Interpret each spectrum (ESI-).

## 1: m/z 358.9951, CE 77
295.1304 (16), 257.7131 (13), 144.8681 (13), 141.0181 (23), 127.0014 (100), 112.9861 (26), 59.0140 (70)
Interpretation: Reads as salt cluster ion (C8H9O8F3Na3-). (p = 0.96). Retention 534 s.

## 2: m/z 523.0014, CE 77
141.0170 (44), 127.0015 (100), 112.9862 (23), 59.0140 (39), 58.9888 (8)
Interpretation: Reads as salt cluster ion (C12H15O12F3Na5-). (p = 0.80). Retention 535 s.

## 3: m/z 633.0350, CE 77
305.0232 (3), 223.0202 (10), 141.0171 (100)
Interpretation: Reads as salt cluster ion (C16H24O16Na7-). (p = 0.73). Retention 535 s.

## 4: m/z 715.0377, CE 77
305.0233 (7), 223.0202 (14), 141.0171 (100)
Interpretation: Reads as salt cluster ion (C18H27O18Na8-). (p = 0.65). Retention 535 s.

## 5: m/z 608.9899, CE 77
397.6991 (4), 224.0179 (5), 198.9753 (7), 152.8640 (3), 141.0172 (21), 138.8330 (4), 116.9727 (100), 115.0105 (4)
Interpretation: Likely inorganic or metal-containing ion. (p = 0.80). Retention 535 s.

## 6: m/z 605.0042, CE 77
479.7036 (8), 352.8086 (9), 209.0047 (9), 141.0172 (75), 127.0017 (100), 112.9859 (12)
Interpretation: Reads as salt cluster ion (C14H18O14F3Na6-). This scan alone may not settle the call. (p = 0.70). Retention 535 s.

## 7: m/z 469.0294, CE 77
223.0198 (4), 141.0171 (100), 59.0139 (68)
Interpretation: Reads as salt cluster ion (C12H18O12Na5-). (p = 0.92). Retention 536 s.

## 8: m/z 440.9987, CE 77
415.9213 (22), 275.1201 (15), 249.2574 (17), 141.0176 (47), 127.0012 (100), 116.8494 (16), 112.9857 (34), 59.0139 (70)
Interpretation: Reads as salt cluster ion (C10H12O10F3Na4-). (p = 0.86). Retention 536 s.

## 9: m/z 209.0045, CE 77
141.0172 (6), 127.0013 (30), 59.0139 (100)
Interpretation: Reads as salt cluster ion (C5H7O6Na2-). (p = 0.97). Retention 536 s.

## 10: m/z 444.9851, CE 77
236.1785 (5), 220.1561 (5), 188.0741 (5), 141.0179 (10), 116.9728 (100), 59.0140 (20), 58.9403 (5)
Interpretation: Likely inorganic or metal-containing ion. This scan alone may not settle the call. (p = 0.78). Retention 537 s.

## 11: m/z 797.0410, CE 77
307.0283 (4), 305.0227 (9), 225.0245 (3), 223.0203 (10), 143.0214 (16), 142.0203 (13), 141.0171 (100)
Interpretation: Reads as salt cluster ion (C20H30O20Na9-). (p = 0.82). Retention 538 s.

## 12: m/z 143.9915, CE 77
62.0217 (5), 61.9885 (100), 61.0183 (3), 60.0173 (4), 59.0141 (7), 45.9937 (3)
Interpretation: Reads as salt cluster ion (C2H3NO5Na-). (p = 0.97). Retention 538 s.

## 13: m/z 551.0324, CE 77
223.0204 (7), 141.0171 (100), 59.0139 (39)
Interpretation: Reads as salt cluster ion (C14H21O14Na6-). (p = 0.94). Retention 538 s.

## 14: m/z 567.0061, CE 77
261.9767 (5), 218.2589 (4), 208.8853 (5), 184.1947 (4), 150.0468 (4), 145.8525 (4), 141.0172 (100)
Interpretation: Reads as salt cluster ion (C12H21O16PNa5-). This scan alone may not settle the call. (p = 0.74). Retention 538 s.

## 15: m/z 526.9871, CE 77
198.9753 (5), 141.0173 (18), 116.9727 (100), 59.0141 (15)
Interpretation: Likely inorganic or metal-containing ion. (p = 0.80). Retention 538 s.

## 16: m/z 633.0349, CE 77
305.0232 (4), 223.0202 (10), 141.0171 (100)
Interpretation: Reads as salt cluster ion (C16H24O16Na7-). (p = 0.73). Retention 539 s.

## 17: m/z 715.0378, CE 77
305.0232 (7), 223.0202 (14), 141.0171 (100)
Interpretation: Reads as salt cluster ion (C18H27O18Na8-). (p = 0.65). Retention 539 s.

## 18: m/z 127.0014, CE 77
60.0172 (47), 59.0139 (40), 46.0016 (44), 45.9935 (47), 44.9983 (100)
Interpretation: Reads as salt cluster ion (C3H4O4Na-). (p = 0.96). Retention 539 s.

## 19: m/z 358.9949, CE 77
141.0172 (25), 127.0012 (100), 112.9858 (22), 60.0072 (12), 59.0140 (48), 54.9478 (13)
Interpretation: Reads as salt cluster ion (C8H9O8F3Na3-). (p = 0.96). Retention 539 s.

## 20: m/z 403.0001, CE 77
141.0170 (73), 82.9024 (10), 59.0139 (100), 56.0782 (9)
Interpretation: Reads as salt cluster ion (C10H15O10Na3K-). This scan alone may not settle the call. (p = 0.95). Retention 539 s.

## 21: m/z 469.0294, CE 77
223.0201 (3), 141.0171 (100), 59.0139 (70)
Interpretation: Reads as salt cluster ion (C12H18O12Na5-). (p = 0.92). Retention 539 s.

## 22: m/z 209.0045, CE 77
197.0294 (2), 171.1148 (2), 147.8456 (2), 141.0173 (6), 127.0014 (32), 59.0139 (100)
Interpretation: Reads as salt cluster ion (C5H7O6Na2-). (p = 0.97). Retention 540 s.

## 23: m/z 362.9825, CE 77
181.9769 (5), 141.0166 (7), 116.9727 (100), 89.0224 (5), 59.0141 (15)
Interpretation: Reads as salt cluster ion (C8H12O8ClNa4-). (p = 0.97). Retention 540 s.

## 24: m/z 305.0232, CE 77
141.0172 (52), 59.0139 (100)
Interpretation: Reads as salt cluster ion (C8H12O8Na3-). (p = 0.97). Retention 541 s.

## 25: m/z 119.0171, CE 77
119.0172 (100, C4H7O2S- precursor), 101.0066 (8, C4H5OS- loss of H2O), 94.9804 (2), 76.9702 (62, CHO2S- loss of C3H6), 76.9148 (3), 60.9751 (16, CHOS- loss of C3H6O), 59.9673 (9)
Interpretation: Ion formula probably C4H7O2S-. Class: Sulfonyls. (p = 0.51) The spectrum may be mixed. Retention 541 s.

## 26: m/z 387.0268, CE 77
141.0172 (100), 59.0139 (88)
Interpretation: Reads as salt cluster ion (C10H15O10Na4-). (p = 0.86). Retention 541 s.

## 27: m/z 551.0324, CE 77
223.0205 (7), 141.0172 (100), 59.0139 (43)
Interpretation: Reads as salt cluster ion (C14H21O14Na6-). (p = 0.94). Retention 541 s.

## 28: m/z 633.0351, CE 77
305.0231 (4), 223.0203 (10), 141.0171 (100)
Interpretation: Reads as salt cluster ion (C16H24O16Na7-). (p = 0.73). Retention 542 s.

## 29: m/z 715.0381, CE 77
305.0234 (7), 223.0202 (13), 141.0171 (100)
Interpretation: Reads as salt cluster ion (C18H27O18Na8-). (p = 0.65). Retention 542 s.

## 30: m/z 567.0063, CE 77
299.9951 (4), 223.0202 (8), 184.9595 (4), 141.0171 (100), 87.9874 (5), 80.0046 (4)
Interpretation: Reads as salt cluster ion (C12H21O16PNa5-). This scan alone may not settle the call. (p = 0.74). Retention 542 s.

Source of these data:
Mass spectrometer: Thermo Orbitrap Exploris 240
Preparation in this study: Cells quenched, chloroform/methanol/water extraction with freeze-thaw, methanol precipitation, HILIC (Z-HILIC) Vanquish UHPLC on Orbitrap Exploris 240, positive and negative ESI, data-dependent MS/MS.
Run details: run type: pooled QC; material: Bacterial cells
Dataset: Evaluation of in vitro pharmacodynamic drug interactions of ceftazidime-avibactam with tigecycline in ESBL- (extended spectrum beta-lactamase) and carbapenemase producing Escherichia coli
